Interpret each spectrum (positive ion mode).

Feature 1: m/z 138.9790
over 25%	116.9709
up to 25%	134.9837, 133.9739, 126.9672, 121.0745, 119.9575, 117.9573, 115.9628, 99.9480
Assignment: Likely inorganic or metal-containing ion. Retention time: 12.7 min.

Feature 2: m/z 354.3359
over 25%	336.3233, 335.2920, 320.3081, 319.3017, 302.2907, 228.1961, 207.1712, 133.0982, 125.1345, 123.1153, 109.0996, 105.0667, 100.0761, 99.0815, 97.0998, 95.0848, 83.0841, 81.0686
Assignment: Composition C22H44NO2+; not identified further. Retention time: 12.0 min.

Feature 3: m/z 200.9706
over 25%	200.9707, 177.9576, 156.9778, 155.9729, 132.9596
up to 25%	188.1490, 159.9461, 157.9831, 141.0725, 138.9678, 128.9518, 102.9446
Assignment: Likely inorganic or metal-containing ion. Retention time: 12.3 min.

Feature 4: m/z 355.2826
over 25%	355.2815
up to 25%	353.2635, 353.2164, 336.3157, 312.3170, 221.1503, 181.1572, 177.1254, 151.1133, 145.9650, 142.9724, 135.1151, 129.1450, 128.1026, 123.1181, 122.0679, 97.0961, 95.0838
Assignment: Best ion formula, uncertain: C21H39O4+. Retention time: 11.8 min.

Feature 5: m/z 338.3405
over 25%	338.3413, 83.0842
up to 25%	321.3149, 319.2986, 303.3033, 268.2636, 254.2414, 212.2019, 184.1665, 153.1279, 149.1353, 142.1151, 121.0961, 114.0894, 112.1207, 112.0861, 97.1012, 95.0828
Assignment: Composition C22H44NO+; not identified further. A better scan would help confirm this. Retention time: 11.9 min.

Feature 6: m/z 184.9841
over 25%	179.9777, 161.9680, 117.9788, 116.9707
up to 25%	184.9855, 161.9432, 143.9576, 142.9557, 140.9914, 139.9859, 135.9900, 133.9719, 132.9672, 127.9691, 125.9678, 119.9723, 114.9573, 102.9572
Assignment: Likely inorganic or metal-containing ion. Retention time: 12.7 min.

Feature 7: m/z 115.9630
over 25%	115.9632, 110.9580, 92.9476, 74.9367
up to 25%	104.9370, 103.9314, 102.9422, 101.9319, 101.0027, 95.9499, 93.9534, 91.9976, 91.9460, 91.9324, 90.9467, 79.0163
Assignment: Likely inorganic or metal-containing ion. Retention time: 12.7 min.

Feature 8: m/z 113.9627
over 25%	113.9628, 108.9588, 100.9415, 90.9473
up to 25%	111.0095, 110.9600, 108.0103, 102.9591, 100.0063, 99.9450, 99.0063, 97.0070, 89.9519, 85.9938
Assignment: Likely inorganic or metal-containing ion. Retention time: 12.7 min.

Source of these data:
Source: Homo sapiens
Instrument: maXis
Preparation in this study: Fecal swabs extracted in 90% ethanol with sonication, dried and resuspended; reverse-phase C18 UHPLC with water/acetonitrile and 0.1% formic acid, Bruker Impact HD qTOF, data-dependent MS/MS.
Study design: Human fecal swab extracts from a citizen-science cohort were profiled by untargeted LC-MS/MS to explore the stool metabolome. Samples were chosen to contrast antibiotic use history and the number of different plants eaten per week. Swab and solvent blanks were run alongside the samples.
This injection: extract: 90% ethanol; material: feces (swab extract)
Data set: AMG 500 09202016
